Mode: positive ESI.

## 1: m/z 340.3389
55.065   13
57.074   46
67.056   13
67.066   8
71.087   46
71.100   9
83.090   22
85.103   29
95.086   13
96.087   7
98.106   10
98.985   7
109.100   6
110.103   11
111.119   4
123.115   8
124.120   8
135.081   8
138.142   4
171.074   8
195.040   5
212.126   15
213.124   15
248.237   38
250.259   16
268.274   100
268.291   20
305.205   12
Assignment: Small ions: 135.081 C9H11O+, 95.086 C7H11+. No formula scored well. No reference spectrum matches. tR 4.8 min.

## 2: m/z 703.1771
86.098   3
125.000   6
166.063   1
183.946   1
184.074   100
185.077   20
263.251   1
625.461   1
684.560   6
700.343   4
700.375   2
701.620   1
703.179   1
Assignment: No formula scored well. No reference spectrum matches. tR 5.3 min.

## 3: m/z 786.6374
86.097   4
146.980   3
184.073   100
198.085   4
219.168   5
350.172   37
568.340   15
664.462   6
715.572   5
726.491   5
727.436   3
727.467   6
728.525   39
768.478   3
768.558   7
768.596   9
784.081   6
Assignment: Best ion formula, uncertain: C45H89NO7P+. tR 5.3 min.
Annotated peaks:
  350.172 = C15H29NO6P+
  184.073 = C9H12O4+•
  86.097 = C5H12N+

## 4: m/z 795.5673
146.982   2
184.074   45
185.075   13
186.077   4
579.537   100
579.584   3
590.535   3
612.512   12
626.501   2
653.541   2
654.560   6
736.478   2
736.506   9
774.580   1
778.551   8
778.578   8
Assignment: Ion C44H80N2O8P+, likely [M+NH4]+ of C44H76NO8P; structure open. Likely class: Glycerophospholipids. tR 6.5 min.
Annotated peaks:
  654.560 = C39H77NO4P+
  612.512 = C36H71NO4P+
  184.074 = C5H15NO4P+

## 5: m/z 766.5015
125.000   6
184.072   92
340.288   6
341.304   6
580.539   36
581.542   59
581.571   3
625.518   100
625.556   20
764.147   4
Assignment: Best ion formula, uncertain: C42H73NO9P+. tR 6.7 min.

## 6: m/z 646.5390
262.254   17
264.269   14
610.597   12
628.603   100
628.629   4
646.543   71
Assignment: The ion is C38H73NNaO5+. Another ion of the same compound would help confirm this. tR 8.1 min.

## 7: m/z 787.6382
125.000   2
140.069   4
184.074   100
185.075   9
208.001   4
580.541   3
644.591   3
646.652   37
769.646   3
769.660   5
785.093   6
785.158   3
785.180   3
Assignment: Best ion formula, uncertain: C44H88N2O7P+. tR 8.5 min.
Annotated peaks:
  646.652 = C43H84NO2+
  208.001 = C5H7NO6P+
  184.074 = C5H15NO4P+

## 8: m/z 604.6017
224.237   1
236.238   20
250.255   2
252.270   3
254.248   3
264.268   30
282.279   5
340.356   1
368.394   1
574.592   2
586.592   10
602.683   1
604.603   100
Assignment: The ion is C40H78NO2+. Likely class: Sphingolipids. tR 8.5 min.
Annotated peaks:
  604.603 = C40H78NO2+ precursor
  586.592 = C40H76NO+ loss of H2O
  574.592 = C39H76NO+ loss of CH2O
  282.279 = C18H36NO+
  254.248 = C16H32NO+
  252.270 = C17H34N+
  236.238 = C16H30N+

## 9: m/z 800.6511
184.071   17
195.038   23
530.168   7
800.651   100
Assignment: Best ion formula, uncertain: C46H91NO7P+. tR 8.6 min.

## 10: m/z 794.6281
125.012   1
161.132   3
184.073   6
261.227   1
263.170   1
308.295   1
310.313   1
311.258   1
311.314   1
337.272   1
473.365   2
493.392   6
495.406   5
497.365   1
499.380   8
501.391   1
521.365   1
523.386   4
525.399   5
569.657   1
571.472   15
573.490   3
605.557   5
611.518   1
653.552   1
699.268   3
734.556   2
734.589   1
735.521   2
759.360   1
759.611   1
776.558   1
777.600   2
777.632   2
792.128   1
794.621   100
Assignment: Precursor loses NH3 to 777.600. Small ions: 161.132 C12H17+. No formula scored well. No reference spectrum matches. tR 8.8 min.

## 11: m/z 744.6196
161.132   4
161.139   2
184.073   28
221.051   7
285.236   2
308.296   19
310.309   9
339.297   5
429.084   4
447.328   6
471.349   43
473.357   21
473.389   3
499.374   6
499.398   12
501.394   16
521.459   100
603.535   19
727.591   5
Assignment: Best ion formula, uncertain: C46H82NO6+. tR 8.9 min.
Annotated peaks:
  727.591 = C46H79O6+ loss of NH3
  603.535 = C39H71O4+
  521.459 = C33H61O4+
  501.394 = C32H53O4+
  471.349 = C30H47O4+
  308.296 = C20H38NO+
  184.073 = C9H12O4+•

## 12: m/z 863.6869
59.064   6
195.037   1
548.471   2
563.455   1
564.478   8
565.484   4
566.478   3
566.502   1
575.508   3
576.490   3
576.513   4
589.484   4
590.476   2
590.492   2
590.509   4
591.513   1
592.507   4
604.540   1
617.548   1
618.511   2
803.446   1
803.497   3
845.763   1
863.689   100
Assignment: Best ion formula, uncertain: C54H91N2O6+. Another ion of the same compound would help confirm this. tR 9.2 min.
Annotated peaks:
  863.689 = C54H91N2O6+ precursor
  618.511 = C38H68NO5+
  617.548 = C35H73N2O6+
  592.507 = C37H68O5+•
  590.509 = C41H66O2+•
  590.492 = C37H66O5+•
  589.484 = C37H65O5+
  576.513 = C37H68O4+•
  566.478 = C34H64NO5+
  565.484 = C35H65O5+
  564.478 = C38H62NO2+
  563.455 = C34H61NO5+•

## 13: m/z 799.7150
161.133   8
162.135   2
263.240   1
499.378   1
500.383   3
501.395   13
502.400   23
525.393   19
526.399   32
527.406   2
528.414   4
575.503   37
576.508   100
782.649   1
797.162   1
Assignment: Best ion formula, uncertain: C50H96NaO5+. Another ion of the same compound would help confirm this. tR 9.4 min.
Annotated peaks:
  501.395 = C30H54NaO4+
  161.133 = C12H17+

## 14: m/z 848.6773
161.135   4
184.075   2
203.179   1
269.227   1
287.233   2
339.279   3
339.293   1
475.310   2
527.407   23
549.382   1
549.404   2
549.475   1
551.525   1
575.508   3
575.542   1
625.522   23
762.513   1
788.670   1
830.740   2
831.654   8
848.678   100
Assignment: Best ion formula, uncertain: C52H91NNaO6+. Another ion of the same compound would help confirm this. tR 9.4 min.
Annotated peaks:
  848.678 = C52H91NNaO6+ precursor
  831.654 = C52H88NaO6+ loss of NH3
  625.522 = C41H69O4+
  527.407 = C32H56NaO4+
  269.227 = C20H29+
  203.179 = C15H23+

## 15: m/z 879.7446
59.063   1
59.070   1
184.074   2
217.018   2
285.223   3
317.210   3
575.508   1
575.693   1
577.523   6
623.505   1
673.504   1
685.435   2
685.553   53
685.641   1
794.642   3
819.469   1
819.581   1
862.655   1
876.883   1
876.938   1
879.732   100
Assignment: Best ion formula, uncertain: C57H99O6+. Another ion of the same compound would help confirm this. tR 9.4 min.

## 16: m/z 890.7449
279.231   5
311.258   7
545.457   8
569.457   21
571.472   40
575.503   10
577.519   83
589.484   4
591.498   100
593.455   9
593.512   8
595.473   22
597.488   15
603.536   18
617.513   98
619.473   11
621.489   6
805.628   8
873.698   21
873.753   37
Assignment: Best ion formula, uncertain: C52H101NNaO8+. Another ion of the same compound would help confirm this. tR 9.5 min.
Annotated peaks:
  617.513 = C37H70NaO5+
  593.512 = C35H70NaO5+
  571.472 = C35H64NaO4+
  545.457 = C33H62NaO4+
  279.231 = C16H32NaO2+

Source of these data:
Study organism: Homo sapiens/Rattus norvegicus
Sample metadata: method: QTOF positive mode
Study: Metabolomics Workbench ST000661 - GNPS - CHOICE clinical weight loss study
